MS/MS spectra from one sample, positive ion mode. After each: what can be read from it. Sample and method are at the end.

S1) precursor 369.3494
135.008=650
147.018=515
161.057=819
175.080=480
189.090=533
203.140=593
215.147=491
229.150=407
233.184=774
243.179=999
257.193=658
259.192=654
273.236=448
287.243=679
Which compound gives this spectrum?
Ion formula C27H45+; adduct and structure open. A better scan would help confirm this. Some main peaks are unassigned, so the spectrum may be mixed. Observed at 1757 s.

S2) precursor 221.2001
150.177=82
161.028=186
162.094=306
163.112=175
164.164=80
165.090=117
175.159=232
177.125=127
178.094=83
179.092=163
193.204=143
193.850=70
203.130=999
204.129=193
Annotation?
Neutral losses: C2H6O to 175.159. No formula scored well. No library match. Observed at 1759 s.

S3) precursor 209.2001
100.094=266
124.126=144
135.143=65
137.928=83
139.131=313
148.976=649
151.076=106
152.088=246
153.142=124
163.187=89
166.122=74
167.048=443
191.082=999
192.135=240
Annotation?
Ion formula C13H25N2+; adduct and structure open. A better scan would help confirm this. Some main peaks are unassigned, so the spectrum may be mixed. Observed at 1760 s.

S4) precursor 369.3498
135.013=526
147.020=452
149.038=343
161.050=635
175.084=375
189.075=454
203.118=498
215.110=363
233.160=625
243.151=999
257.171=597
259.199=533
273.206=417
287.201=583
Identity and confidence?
Ion formula C27H45+; adduct and structure open. A better scan would help confirm this. Some main peaks are unassigned, so the spectrum may be mixed. Observed at 1767 s.

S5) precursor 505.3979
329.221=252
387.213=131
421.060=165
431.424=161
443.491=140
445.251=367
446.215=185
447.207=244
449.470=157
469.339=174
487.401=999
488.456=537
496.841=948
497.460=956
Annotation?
Best ion formula, uncertain: C30H53N2O4+. A better scan would help confirm this. Some main peaks are unassigned, so the spectrum may be mixed. Observed at 1773 s.

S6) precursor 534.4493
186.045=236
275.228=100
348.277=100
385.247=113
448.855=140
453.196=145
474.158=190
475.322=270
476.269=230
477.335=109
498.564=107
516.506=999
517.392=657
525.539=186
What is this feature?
Best ion formula, uncertain: C33H60NO4+. A better scan would help confirm this. Some main peaks are unassigned, so the spectrum may be mixed. Observed at 1775 s.

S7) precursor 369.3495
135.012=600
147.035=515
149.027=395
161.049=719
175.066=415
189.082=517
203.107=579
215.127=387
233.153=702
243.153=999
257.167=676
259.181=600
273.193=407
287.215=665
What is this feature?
Ion formula C27H45+; adduct and structure open. A better scan would help confirm this. Some main peaks are unassigned, so the spectrum may be mixed. Observed at 1777 s.

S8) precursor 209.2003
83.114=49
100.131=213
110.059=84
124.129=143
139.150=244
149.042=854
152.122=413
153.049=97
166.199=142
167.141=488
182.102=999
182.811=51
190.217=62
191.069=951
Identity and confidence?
Ion formula C13H25N2+; adduct and structure open. A better scan would help confirm this. Some main peaks are unassigned, so the spectrum may be mixed. Observed at 1779 s.

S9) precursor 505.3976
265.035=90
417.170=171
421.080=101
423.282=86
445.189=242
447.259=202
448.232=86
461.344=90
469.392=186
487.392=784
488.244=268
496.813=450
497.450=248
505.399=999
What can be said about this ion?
Best ion formula, uncertain: C30H53N2O4+. A better scan would help confirm this. Observed at 1782 s.

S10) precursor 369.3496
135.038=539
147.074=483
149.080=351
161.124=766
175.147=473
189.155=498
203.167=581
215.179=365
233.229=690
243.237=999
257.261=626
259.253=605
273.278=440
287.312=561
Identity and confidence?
Best ion formula, uncertain: C27H45+. A better scan would help confirm this. Some main peaks are unassigned, so the spectrum may be mixed. Observed at 1786 s.

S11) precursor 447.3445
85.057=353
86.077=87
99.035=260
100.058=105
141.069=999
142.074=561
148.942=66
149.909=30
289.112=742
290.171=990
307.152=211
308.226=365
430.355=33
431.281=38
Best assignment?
Best ion formula, uncertain: C28H47O4+. Some main peaks are unassigned, so the spectrum may be mixed. Observed at 1787 s.

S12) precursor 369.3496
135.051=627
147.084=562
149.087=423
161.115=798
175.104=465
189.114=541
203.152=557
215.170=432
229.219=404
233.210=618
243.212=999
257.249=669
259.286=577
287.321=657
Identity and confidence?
Best ion formula, uncertain: C27H45+. A better scan would help confirm this. Some main peaks are unassigned, so the spectrum may be mixed. Observed at 1796 s.

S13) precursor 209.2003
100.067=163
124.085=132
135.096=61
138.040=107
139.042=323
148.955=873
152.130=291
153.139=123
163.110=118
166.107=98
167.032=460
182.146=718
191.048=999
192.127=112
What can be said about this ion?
Neutral losses: C4H8 to 153.139. Ion formula C13H25N2+; adduct and structure open. A better scan would help confirm this. Some main peaks are unassigned, so the spectrum may be mixed. Observed at 1799 s.

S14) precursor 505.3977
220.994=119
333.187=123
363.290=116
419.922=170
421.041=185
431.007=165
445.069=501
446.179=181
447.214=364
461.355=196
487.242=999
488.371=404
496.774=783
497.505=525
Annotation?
Neutral losses: NH3 to 488.371. Best ion formula, uncertain: C30H53N2O4+. A better scan would help confirm this. Some main peaks are unassigned, so the spectrum may be mixed. Observed at 1802 s.

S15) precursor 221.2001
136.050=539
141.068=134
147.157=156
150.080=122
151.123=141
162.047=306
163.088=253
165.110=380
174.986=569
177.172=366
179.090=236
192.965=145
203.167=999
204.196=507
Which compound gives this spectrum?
Best ion formula, uncertain: C14H25N2+. Some main peaks are unassigned, so the spectrum may be mixed. Observed at 1808 s.

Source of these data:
Sample origin: Homo sapiens
Mass spectrometer: LTQ Velos ETD
Clinical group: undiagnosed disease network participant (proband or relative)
Method: LC-MS/MS lipidomics positive mode
Material: blood plasma
Title: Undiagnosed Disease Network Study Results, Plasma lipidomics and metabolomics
